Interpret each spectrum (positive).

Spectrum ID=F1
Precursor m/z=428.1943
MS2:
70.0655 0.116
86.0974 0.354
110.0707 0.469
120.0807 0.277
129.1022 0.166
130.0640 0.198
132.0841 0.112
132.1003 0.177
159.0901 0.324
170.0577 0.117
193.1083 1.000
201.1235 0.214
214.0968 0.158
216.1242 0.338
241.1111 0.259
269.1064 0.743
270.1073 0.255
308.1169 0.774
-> Low-mass fragments fit 129.1022 C6H13N2O+, 120.0807 C8H10N+, 110.0707 C5H8N3+. It comes off at 3.5 min.

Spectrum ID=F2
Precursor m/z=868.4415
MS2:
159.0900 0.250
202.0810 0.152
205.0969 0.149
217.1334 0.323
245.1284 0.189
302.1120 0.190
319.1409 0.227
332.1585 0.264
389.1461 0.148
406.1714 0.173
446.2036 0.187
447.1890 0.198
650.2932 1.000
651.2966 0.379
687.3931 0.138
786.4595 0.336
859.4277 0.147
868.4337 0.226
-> No confident match or formula. It comes off at 3.9 min.

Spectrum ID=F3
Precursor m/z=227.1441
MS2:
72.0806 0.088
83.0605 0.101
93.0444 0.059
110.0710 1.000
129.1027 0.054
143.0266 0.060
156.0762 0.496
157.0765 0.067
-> Not annotated. It comes off at 0.5 min.

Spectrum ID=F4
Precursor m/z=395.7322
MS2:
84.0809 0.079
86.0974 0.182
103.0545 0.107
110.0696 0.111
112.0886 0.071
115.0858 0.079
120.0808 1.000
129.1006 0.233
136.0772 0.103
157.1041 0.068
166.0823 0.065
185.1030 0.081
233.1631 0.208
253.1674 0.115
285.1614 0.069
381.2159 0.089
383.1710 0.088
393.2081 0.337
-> Low-mass fragments fit 120.0808 C8H10N+, 103.0545 C8H7+, 84.0809 C5H10N+. It comes off at 2.9 min.

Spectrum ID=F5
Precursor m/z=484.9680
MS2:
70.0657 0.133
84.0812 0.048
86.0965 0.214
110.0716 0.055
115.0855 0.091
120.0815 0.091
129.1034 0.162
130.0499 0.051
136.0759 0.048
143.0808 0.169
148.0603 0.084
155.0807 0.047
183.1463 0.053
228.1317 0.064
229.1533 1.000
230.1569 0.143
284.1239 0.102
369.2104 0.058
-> Low-mass fragments fit 148.0603 C5H10NO4+, 143.0808 C6H11N2O2+, 86.0965 C5H12N+. It comes off at 3.5 min.

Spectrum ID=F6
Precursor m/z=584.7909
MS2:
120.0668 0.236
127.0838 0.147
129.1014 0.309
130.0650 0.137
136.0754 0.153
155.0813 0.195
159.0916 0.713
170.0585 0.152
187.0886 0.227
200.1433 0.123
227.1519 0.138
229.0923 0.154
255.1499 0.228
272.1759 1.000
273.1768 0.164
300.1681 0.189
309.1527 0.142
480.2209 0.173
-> Low-mass fragments fit 159.0916 C10H11N2+, 155.0813 C7H11N2O2+, 136.0754 C8H10NO+. It comes off at 3.3 min.

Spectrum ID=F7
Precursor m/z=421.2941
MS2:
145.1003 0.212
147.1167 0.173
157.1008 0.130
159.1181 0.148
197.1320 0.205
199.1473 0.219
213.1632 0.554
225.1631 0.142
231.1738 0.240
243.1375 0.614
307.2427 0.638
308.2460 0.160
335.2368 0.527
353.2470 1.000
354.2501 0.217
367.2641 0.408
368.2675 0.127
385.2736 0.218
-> Tentatively COC(=O)CCC(C)C1CCC2C3C(O)CC4CC(O)CCC4(C)C3CC(=O)C12C (C25H40O5, [M+H]+). Class: Steroids and steroid derivatives. Confidence 0.52. It comes off at 5.7 min.
Chance of each structure for C25H40O5 [M+H]+: COC(=O)CCC(C)C1CCC2C3C(O)CC4CC(O)CCC4(C)C3CC(=O)C12C: 0.52; COC(=O)CCC(C)C1CCC2C3CCC4CC(O)CCC4(C)C3C(O)C(=O)C12C: 0.10; COC1CCC2(C)C(C1)CC(O)C1C2CC(=O)C2(C)C(C(C)CCC(=O)O)CCC12 (in silico): 0.03; other: 0.35

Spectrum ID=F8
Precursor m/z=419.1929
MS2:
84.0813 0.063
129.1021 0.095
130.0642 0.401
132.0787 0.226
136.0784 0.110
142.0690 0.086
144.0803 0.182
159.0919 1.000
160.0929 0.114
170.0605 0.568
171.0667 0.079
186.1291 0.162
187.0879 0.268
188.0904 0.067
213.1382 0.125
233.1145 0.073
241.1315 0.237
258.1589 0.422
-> Main product ions: 258.1589 C15H20N3O+, 170.0605 C11H8NO+, 159.0919 C10H11N2+, 130.0642 C9H8N+. Tentatively CC(C)C(NC(=O)C(N)Cc1c[nH]c2ccccc12)C(=O)NC(CC(=O)O)C(=O)O or a related isomer (C20H26N4O6, [M+H]+). Class: Polypeptides. Confidence 0.66. It comes off at 2.5 min.
Chance of each structure for C20H26N4O6 [M+H]+: CC(C)C(NC(=O)C(N)Cc1c[nH]c2ccccc12)C(=O)NC(CC(=O)O)C(=O)O: 0.66; other: 0.34

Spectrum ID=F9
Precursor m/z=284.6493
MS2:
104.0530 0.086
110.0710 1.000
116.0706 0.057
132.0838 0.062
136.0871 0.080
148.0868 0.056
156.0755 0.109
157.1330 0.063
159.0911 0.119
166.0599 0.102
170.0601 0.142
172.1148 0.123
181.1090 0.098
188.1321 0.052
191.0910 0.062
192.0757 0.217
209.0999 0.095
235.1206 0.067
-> Unassigned. It comes off at 2.3 min.

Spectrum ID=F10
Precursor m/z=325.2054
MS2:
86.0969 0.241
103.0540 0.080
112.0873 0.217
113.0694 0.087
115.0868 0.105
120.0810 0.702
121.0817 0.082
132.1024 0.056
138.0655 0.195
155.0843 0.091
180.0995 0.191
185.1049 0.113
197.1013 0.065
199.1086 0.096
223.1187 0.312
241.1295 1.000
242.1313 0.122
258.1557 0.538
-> Low-mass fragments fit 138.0655 C6H8N3O+, 115.0868 C5H11N2O+, 103.0540 C8H7+. It comes off at 3.6 min.

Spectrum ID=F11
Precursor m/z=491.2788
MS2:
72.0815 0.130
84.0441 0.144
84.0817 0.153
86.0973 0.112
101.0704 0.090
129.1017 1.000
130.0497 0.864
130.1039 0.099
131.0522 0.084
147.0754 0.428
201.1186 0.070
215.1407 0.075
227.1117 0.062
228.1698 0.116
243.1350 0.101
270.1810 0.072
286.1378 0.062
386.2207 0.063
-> Low-mass fragments fit 130.0497 C5H8NO3+, 129.1017 C6H13N2O+, 84.0441 C4H6NO+. It comes off at 2.9 min.

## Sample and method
Species: Mus musculus
MS platform: impact
Method: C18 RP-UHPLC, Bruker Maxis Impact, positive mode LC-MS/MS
